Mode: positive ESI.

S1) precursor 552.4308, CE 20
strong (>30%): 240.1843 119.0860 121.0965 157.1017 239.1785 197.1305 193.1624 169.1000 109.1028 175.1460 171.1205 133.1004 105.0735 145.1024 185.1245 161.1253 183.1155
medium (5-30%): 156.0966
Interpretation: Fragments with one fitting formula: 157.1017 C12H13+, 121.0965 C4H13N2O2+, 119.0860 C9H11+. Elutes at 5.5 min.

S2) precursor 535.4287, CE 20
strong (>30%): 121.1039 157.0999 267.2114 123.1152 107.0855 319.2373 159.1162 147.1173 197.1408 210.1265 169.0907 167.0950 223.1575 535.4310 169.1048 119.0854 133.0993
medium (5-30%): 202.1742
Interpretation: Tentative composition C40H55+. A better scan would help confirm this. Much of the strong signal is not assigned to this ion. Elutes at 5.5 min.

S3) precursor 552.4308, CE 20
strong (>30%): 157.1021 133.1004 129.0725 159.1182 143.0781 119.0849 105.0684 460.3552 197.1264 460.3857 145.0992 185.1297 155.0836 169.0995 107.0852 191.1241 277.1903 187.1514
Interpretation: Fragments with one fitting formula: 157.1021 C12H13+, 119.0849 C9H11+, 107.0852 C8H11+. Elutes at 5.5 min.

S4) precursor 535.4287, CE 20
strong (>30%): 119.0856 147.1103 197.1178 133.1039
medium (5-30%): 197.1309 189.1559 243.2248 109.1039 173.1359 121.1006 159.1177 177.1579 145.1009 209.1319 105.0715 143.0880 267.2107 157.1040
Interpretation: Tentative composition C40H55+. A better scan would help confirm this. Much of the strong signal is not assigned to this ion. Elutes at 5.5 min.

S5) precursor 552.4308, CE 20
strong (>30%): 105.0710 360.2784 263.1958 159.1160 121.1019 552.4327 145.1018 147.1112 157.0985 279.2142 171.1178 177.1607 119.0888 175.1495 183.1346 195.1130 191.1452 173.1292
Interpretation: Fragments with one fitting formula: 171.1178 C13H15+, 145.1018 C11H13+, 121.1019 C9H13+. Elutes at 5.5 min.

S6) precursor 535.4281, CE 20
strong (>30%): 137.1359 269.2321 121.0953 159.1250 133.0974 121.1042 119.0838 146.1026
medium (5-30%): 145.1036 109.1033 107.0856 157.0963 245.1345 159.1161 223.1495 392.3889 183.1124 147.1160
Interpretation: Tentative composition C40H55+. A better scan would help confirm this. Much of the strong signal is not assigned to this ion. Elutes at 5.5 min.

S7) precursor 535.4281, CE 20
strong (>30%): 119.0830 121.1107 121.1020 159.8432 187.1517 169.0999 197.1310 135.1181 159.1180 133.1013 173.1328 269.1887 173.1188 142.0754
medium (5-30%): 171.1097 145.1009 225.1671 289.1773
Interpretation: Tentative composition C40H55+. A better scan would help confirm this. Much of the strong signal is not assigned to this ion. Elutes at 5.5 min.

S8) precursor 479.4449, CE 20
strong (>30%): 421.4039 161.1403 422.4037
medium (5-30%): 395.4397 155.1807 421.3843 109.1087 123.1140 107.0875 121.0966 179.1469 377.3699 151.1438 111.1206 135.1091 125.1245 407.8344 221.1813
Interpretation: Tentative composition C31H59O3+. Much of the strong signal is not assigned to this ion. Elutes at 5.6 min.

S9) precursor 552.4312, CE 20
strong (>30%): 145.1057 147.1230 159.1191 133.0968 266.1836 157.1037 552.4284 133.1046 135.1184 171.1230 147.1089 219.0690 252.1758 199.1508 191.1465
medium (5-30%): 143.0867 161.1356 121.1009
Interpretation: Fragments with one fitting formula: 147.1230 C5H15N4O+, 133.0968 C5H13N2O2+, 121.1009 C9H13+. Elutes at 5.6 min.

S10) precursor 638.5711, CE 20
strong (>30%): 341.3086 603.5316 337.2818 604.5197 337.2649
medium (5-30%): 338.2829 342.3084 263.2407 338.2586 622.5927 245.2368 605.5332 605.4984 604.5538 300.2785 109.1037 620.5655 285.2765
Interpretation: Ion formula C39H76NO5+; adduct and structure open. Much of the strong signal is not assigned to this ion. Elutes at 5.6 min.

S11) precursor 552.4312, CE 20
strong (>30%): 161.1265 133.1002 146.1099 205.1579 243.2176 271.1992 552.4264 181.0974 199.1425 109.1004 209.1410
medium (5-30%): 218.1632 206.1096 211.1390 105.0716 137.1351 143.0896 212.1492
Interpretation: Not annotated. Elutes at 5.6 min.

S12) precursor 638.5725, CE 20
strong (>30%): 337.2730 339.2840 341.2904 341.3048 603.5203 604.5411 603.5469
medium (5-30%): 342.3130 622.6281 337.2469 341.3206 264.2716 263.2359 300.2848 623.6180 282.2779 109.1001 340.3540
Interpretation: Tentative composition C39H76NO5+. Class: Glycerolipids. Elutes at 5.6 min.
Annotated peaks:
  109.1001 C8H13+
  263.2359 C18H31O+
  282.2779 C18H36NO+
  337.2730 C21H37O3+
  341.3048 C21H41O3+
  341.3206 C25H41+
  604.5411 C39H72O4+•

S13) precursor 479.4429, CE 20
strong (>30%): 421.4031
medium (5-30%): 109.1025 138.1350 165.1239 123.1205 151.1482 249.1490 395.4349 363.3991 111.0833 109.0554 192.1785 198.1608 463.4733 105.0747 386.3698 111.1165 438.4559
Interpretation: Tentative formulas, best first: C31H59O3+ 0.32. Fragments with one fitting formula: 151.1482 C11H19+, 111.1165 C8H15+. Elutes at 5.6 min.

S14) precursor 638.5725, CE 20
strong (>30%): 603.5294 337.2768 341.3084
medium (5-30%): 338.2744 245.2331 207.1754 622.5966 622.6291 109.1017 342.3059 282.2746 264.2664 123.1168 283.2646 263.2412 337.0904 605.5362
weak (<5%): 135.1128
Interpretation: Ion formula C39H76NO5+; adduct and structure open. Class: Glycerolipids. A better scan would help confirm this. Elutes at 5.6 min.
Annotated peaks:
  109.1017 C8H13+
  123.1168 C9H15+
  207.1754 C14H23O+
  283.2646 C18H35O2+
  337.2768 C24H35N+•
  341.3084 C24H39N+•

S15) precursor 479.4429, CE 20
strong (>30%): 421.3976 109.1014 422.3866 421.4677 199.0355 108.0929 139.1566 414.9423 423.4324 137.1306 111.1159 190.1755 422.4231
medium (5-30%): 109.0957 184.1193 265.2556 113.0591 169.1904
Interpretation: Fragments with one fitting formula: 111.1159 C8H15+, 109.1014 C8H13+. Elutes at 5.6 min.

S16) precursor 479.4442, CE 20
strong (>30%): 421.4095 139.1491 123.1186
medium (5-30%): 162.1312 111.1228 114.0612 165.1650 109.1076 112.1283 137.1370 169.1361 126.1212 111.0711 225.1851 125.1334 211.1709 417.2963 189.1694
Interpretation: Fragments with one fitting formula: 139.1491 C10H19+, 125.1334 C9H17+. Elutes at 5.6 min.

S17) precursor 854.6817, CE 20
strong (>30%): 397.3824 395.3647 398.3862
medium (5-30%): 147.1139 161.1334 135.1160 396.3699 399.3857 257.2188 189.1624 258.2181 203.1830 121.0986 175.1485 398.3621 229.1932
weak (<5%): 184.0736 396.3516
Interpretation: Likely CCC=CCC=CCC=CCCCCCCCC(=O)OCC1OC(OC2CCC3(C)C(=CCC4C3CCC3(C)C(C(C)CCC(CC)C(C)C)CCC43)C2)C(O)C(O)C1O or a close isomer (C53H88O7, [M+NH4]+). Class: Steroids and steroid derivatives. Elutes at 5.6 min.
Annotated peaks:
  135.1160 C10H15+
  161.1334 C12H17+
  175.1485 C13H19+
  395.3647 C29H47+
  397.3824 C29H49+
  398.3621 C24H48NO3+
Structure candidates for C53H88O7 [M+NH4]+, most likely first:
  0.21 CCC=CCC=CCC=CCCCCCCCC(=O)OCC1OC(OC2CCC3(C)C(=CCC4C3CCC3(C)C(C(C)CCC(CC)C(C)C)CCC43)C2)C(O)C(O)C1O
  0.79 something else

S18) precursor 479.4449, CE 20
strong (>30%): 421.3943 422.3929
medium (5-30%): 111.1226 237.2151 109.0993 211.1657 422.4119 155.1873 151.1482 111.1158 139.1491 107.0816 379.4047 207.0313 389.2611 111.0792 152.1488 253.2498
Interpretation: Fragments with one fitting formula: 151.1482 C11H19+, 139.1491 C10H19+, 111.1158 C8H15+. Elutes at 5.6 min.

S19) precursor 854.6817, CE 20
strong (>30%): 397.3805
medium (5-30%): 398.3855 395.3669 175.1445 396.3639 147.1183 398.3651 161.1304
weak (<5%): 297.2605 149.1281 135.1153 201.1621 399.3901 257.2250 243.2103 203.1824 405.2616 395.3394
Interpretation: Ion C53H92NO7+, likely [M+NH4]+ of C53H88O7; structure open. Class: Steroids and steroid derivatives. A better scan would help confirm this. Elutes at 5.6 min.
Annotated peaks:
  395.3669 C29H47+
  396.3639 C28H46N+
  397.3805 C29H49+
  398.3651 C24H48NO3+
Structure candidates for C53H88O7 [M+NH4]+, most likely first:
  0.26 CCC=CCC=CCC=CCCCCCCCC(=O)OCC1OC(OC2CCC3(C)C(=CCC4C3CCC3(C)C(C(C)CCC(CC)C(C)C)CCC43)C2)C(O)C(O)C1O
  0.04 CCCCCCC=CCC=CCCCCCCCC(=O)OCC1OC(OC2CCC3(C)C(=CCC4C3CCC3(C)C(C(C)C=CC(C)C(C)C)CCC43)C2)C(O)C(O)C1O
  0.70 something else

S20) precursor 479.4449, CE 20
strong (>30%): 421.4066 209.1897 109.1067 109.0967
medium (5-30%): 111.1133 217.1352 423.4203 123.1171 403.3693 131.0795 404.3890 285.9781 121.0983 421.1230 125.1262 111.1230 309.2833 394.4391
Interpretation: Tentative composition C31H59O3+. Much of the strong signal is not assigned to this ion. Elutes at 5.6 min.

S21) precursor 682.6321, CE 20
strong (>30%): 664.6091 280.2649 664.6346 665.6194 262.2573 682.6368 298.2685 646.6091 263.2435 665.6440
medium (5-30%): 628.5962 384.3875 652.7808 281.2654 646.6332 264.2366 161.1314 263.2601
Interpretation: Ion formula C42H84NO5+; adduct and structure open. Much of the strong signal is not assigned to this ion. Elutes at 5.6 min.

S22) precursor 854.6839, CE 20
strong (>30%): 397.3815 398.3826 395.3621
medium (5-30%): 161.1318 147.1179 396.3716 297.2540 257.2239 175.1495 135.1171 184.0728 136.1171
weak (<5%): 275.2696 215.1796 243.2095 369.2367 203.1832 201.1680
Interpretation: Ion C53H92NO7+, likely [M+NH4]+ of C53H88O7; structure open. Class: Steroids and steroid derivatives. A better scan would help confirm this. Elutes at 5.7 min.
Annotated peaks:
  135.1171 C10H15+
  147.1179 C11H15+
  161.1318 C12H17+
  397.3815 C29H49+
Structure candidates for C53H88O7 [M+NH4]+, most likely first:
  0.26 CCC=CCC=CCC=CCCCCCCCC(=O)OCC1OC(OC2CCC3(C)C(=CCC4C3CCC3(C)C(C(C)CCC(CC)C(C)C)CCC43)C2)C(O)C(O)C1O
  0.04 CCCCCCC=CCC=CCCCCCCCC(=O)OCC1OC(OC2CCC3(C)C(=CCC4C3CCC3(C)C(C(C)C=CC(C)C(C)C)CCC43)C2)C(O)C(O)C1O
  0.70 something else

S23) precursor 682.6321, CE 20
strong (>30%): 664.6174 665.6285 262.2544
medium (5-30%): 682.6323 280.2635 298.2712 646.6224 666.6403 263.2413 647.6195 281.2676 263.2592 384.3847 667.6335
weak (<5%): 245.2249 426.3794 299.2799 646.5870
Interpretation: Ion formula C42H84NO5+; adduct and structure open. Elutes at 5.7 min.

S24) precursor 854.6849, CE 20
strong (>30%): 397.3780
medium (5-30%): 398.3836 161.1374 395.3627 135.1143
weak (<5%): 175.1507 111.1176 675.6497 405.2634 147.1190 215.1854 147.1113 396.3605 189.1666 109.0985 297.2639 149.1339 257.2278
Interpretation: Ion formula C53H92NO7+; adduct and structure open. A better scan would help confirm this. Much of the strong signal is not assigned to this ion. Elutes at 5.7 min.

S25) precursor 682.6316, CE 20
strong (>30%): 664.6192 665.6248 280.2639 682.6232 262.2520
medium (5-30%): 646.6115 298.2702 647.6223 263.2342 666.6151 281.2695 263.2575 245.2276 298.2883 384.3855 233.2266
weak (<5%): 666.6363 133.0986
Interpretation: Ion formula C42H84NO5+; adduct and structure open. Elutes at 5.7 min.

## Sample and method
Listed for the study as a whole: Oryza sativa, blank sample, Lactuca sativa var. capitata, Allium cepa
Instrument: Waters Xevo G2 Q-Tof
Run details: growth med: soil (promix and vermiculite); cultivar: Ooura futogobou; tissue: leaf, stem
Study: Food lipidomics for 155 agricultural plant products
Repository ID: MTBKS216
